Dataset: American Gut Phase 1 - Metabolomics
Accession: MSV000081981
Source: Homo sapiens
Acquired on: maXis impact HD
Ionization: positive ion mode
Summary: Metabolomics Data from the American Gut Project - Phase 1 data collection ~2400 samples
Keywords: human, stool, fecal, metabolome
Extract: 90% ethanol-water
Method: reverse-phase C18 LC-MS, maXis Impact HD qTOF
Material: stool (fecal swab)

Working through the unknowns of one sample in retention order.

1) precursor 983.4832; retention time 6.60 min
	moz: 159.118, rel_int: 42, label: C12H15+
	moz: 211.146, rel_int: 52
	moz: 563.320, rel_int: 42, label: C29H48NaO9+
	moz: 683.379, rel_int: 87, label: C37H56NaO10+
	moz: 741.433, rel_int: 53, label: C35H65O16+
	moz: 743.396, rel_int: 98, label: C30H63O20+
	moz: 744.412, rel_int: 54
	moz: 803.411, rel_int: 50, label: C39H63O17+
	moz: 804.435, rel_int: 42
	moz: 861.464, rel_int: 59
	moz: 863.447, rel_int: 99, label: C45H67O16+
	moz: 921.471, rel_int: 69
	moz: 923.469, rel_int: 167, label: C47H71O18+
	moz: 924.465, rel_int: 86
	moz: 980.517, rel_int: 76
	moz: 981.504, rel_int: 413
	moz: 981.627, rel_int: 86
	moz: 983.482, rel_int: 999, label: precursor
Call: Tentative composition C47H76NaO20+. This scan alone may not settle the call. Confidence 0.82.

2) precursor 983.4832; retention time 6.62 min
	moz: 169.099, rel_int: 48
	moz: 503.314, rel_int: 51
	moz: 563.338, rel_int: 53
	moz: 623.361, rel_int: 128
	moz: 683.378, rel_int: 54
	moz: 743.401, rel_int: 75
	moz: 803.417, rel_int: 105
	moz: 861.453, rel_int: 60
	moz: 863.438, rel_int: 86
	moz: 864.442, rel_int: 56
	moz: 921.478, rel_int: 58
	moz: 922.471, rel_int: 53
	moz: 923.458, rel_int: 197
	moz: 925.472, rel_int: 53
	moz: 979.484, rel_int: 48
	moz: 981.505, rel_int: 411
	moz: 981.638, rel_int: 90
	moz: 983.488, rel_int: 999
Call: Tentative composition C47H76NaO20+. This scan alone may not settle the call.

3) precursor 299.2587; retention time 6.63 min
	moz: 81.071, rel_int: 109, label: C6H9+
	moz: 83.086, rel_int: 98, label: C6H11+
	moz: 95.086, rel_int: 102, label: C7H11+
	moz: 97.101, rel_int: 83, label: C7H13+
	moz: 109.101, rel_int: 59, label: C8H13+
	moz: 111.119, rel_int: 93
	moz: 123.117, rel_int: 67, label: C9H15+
	moz: 141.128, rel_int: 325, label: C9H17O+
	moz: 142.134, rel_int: 45
	moz: 147.118, rel_int: 45, label: C11H15+
	moz: 151.113, rel_int: 52, label: C10H15O+
	moz: 179.140, rel_int: 52
	moz: 235.243, rel_int: 58, label: C17H31+
	moz: 245.225, rel_int: 127
	moz: 253.252, rel_int: 239
	moz: 263.237, rel_int: 196
	moz: 281.248, rel_int: 256, label: C18H33O2+
	moz: 299.258, rel_int: 999, label: precursor
Call: Ion C18H35O3+, likely [M+H]+ of C18H34O3; structure open. Class: Fatty Acyls. Confidence 0.88.
Structure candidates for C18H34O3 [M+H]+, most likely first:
10-Oxooctadecanoic acid, CCCCCCCCC(=O)CCCCCCCCC(=O)O, p=26%
FA 18:1+1O, CCCCCCCCC1OC1CCCCCCCC(=O)O, p=5%
not listed, p=69%

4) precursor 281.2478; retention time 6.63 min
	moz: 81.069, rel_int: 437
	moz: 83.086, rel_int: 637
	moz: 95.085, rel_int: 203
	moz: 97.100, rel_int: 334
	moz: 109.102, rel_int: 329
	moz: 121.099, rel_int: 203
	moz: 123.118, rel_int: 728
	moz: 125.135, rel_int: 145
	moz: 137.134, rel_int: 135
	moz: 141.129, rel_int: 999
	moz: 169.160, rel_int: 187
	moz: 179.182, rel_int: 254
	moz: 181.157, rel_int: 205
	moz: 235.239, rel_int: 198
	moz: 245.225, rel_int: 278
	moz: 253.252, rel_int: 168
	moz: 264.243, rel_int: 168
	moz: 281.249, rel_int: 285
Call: The ion is C18H33O2+. This scan alone may not settle the call.

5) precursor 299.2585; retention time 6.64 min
	moz: 81.071, rel_int: 74
	moz: 83.087, rel_int: 146, label: C6H11+
	moz: 95.085, rel_int: 66, label: C7H11+
	moz: 97.102, rel_int: 82, label: C7H13+
	moz: 109.102, rel_int: 55, label: C8H13+
	moz: 111.117, rel_int: 81, label: C8H15+
	moz: 123.117, rel_int: 63, label: C9H15+
	moz: 125.133, rel_int: 65, label: C9H17+
	moz: 133.101, rel_int: 51, label: C10H13+
	moz: 141.128, rel_int: 218, label: C9H17O+
	moz: 151.113, rel_int: 52, label: C10H15O+
	moz: 181.158, rel_int: 52, label: C12H21O+
	moz: 245.228, rel_int: 159, label: C18H29+
	moz: 253.254, rel_int: 260, label: C17H33O+
	moz: 254.260, rel_int: 45
	moz: 263.238, rel_int: 168, label: C18H31O+
	moz: 281.246, rel_int: 224
	moz: 299.259, rel_int: 999, label: precursor
Call: Ion C18H35O3+, likely [M+H]+ of C18H34O3; structure open. Class: Fatty Acyls. Confidence 0.88.
Structure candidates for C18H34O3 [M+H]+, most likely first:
10-Oxooctadecanoic acid, CCCCCCCCC(=O)CCCCCCCCC(=O)O, p=26%
FA 18:1+1O, CCCCCCCCC1OC1CCCCCCCC(=O)O, p=5%
not listed, p=69%

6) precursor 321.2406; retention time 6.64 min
	moz: 81.071, rel_int: 64, label: C6H9+
	moz: 83.087, rel_int: 27, label: C6H11+
	moz: 87.045, rel_int: 64, label: C4H7O2+
	moz: 93.070, rel_int: 24, label: C7H9+
	moz: 95.049, rel_int: 30, label: C6H7O+
	moz: 95.086, rel_int: 31, label: C7H11+
	moz: 109.101, rel_int: 58
	moz: 113.060, rel_int: 120, label: C6H9O2+
	moz: 121.100, rel_int: 45
	moz: 135.117, rel_int: 78, label: C10H15+
	moz: 137.134, rel_int: 42, label: C10H17+
	moz: 147.115, rel_int: 41
	moz: 149.133, rel_int: 34, label: C11H17+
	moz: 151.147, rel_int: 22
	moz: 175.154, rel_int: 23
	moz: 305.281, rel_int: 57
	moz: 319.264, rel_int: 59
	moz: 321.240, rel_int: 999, label: precursor
Call: Tentative composition C18H34NaO3+. Confidence 0.78.
Structure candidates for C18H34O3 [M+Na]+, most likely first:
FA 18:1+1O, CCCCCCCCC1OC1CCCCCCCC(=O)O, p=6%
not listed, p=94%

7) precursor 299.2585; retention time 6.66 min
	moz: 81.071, rel_int: 210, label: C6H9+
	moz: 83.086, rel_int: 126, label: C6H11+
	moz: 95.085, rel_int: 166, label: C7H11+
	moz: 97.101, rel_int: 145, label: C7H13+
	moz: 109.103, rel_int: 126, label: C8H13+
	moz: 111.116, rel_int: 107, label: C8H15+
	moz: 123.117, rel_int: 151, label: C9H15+
	moz: 125.131, rel_int: 79
	moz: 133.102, rel_int: 74, label: C10H13+
	moz: 141.128, rel_int: 332, label: C9H17O+
	moz: 161.135, rel_int: 60
	moz: 179.142, rel_int: 69
	moz: 181.157, rel_int: 64
	moz: 245.226, rel_int: 101, label: C18H29+
	moz: 253.255, rel_int: 190, label: C17H33O+
	moz: 263.239, rel_int: 219
	moz: 281.247, rel_int: 268, label: C18H33O2+
	moz: 299.259, rel_int: 999, label: precursor
Call: Ion C18H35O3+, likely [M+H]+ of C18H34O3; structure open. Confidence 0.87.
Structure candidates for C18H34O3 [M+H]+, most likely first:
10-Oxooctadecanoic acid, CCCCCCCCC(=O)CCCCCCCCC(=O)O, p=26%
FA 18:1+1O, CCCCCCCCC1OC1CCCCCCCC(=O)O, p=5%
not listed, p=69%

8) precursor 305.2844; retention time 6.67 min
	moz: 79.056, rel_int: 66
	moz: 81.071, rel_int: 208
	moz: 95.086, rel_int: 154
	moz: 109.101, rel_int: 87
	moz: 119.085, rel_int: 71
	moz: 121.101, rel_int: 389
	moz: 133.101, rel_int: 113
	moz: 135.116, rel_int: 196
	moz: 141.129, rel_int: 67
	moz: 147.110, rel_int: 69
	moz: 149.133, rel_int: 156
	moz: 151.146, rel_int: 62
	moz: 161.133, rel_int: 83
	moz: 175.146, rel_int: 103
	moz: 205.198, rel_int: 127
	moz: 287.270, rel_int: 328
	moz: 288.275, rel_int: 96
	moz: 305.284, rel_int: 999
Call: The ion is C21H37O+.

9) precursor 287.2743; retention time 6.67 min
	moz: 81.070, rel_int: 98, label: C6H9+
	moz: 83.082, rel_int: 46
	moz: 95.087, rel_int: 90
	moz: 96.089, rel_int: 56
	moz: 119.085, rel_int: 68, label: C9H11+
	moz: 121.101, rel_int: 225, label: C9H13+
	moz: 133.101, rel_int: 135, label: C10H13+
	moz: 135.117, rel_int: 164, label: C10H15+
	moz: 137.136, rel_int: 76
	moz: 147.118, rel_int: 66, label: C11H15+
	moz: 175.151, rel_int: 63
	moz: 179.181, rel_int: 53, label: C13H23+
	moz: 189.165, rel_int: 86, label: C14H21+
	moz: 191.182, rel_int: 73
	moz: 195.181, rel_int: 43
	moz: 205.196, rel_int: 93, label: C15H25+
	moz: 268.310, rel_int: 43
	moz: 287.273, rel_int: 999, label: precursor
Call: Tentative composition C21H35+. Confidence 0.82.
Structure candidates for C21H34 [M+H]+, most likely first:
CCC1(C)CCCC2(C)C3=C(C=C(C(C)C)CC3)CCC12, p=7%
CCC1(C)CCCC2(C)C3CCC(C(C)C)=CC3=CCC12, p=5%
CC1(C)CCCC2(C)C3CCC4(C)CCCC4C3=CCC12, p=4%
not listed, p=84%

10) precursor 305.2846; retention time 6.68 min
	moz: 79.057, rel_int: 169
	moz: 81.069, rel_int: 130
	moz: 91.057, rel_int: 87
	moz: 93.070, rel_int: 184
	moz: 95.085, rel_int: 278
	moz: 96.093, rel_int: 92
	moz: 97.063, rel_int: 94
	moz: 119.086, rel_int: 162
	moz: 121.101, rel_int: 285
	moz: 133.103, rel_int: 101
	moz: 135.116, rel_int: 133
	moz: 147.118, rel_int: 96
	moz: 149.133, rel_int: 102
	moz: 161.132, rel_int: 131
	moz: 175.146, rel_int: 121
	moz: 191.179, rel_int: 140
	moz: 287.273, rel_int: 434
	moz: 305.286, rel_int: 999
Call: The ion is C21H37O+. This scan alone may not settle the call.

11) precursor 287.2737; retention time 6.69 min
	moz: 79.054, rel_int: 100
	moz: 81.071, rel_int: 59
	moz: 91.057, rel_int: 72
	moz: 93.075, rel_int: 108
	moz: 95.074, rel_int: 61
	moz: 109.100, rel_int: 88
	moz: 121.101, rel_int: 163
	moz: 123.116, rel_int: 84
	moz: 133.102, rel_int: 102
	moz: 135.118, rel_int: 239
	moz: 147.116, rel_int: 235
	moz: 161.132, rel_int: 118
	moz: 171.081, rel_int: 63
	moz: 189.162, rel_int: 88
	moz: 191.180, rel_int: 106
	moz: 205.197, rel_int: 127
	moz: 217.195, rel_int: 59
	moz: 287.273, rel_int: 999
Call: The ion is C21H35+.

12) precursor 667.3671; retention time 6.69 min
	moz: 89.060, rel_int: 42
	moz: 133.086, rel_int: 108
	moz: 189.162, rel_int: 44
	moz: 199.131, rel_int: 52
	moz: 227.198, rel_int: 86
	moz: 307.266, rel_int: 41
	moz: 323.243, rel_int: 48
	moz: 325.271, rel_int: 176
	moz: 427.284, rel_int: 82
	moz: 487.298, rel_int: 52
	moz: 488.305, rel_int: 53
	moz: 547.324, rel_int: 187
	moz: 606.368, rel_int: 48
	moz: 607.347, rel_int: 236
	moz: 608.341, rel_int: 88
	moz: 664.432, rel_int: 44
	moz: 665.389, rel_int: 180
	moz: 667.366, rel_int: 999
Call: Precursor loses C2H4O2 to 607.347. Fragments with one fitting formula: 89.060 C4H9O2+.

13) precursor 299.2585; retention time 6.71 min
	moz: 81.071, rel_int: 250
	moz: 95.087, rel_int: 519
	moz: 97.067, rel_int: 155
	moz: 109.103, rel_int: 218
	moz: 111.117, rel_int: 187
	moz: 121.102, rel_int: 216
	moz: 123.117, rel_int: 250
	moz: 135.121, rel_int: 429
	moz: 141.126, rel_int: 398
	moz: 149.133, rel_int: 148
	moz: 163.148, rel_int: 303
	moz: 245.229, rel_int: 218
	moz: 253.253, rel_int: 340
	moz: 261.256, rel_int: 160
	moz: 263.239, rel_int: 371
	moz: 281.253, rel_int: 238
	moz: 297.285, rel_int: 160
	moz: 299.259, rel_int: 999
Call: The ion is C18H35O3+.

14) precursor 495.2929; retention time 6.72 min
	moz: 81.070, rel_int: 37, label: C6H9+
	moz: 98.979, rel_int: 28
	moz: 121.098, rel_int: 28
	moz: 155.012, rel_int: 31
	moz: 185.130, rel_int: 26
	moz: 325.280, rel_int: 28
	moz: 375.252, rel_int: 188, label: C21H36NaO4+
	moz: 376.241, rel_int: 26
	moz: 387.246, rel_int: 26
	moz: 403.755, rel_int: 27
	moz: 425.369, rel_int: 28
	moz: 433.288, rel_int: 36
	moz: 435.273, rel_int: 331, label: C23H40NaO6+
	moz: 436.272, rel_int: 53
	moz: 437.247, rel_int: 28
	moz: 493.228, rel_int: 26
	moz: 493.310, rel_int: 61
	moz: 495.292, rel_int: 999, label: precursor
Call: Tentative composition C25H44NaO8+. Confidence 0.89.

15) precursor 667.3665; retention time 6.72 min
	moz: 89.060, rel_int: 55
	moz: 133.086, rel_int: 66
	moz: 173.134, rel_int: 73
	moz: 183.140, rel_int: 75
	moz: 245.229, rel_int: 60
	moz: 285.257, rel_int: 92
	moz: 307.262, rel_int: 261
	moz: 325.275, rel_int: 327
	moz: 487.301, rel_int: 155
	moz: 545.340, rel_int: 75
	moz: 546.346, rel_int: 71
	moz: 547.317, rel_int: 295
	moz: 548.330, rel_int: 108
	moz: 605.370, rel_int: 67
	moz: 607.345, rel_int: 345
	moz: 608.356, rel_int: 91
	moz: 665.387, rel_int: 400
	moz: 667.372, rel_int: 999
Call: Fragments with one fitting formula: 173.134 C13H17+, 89.060 C4H9O2+.
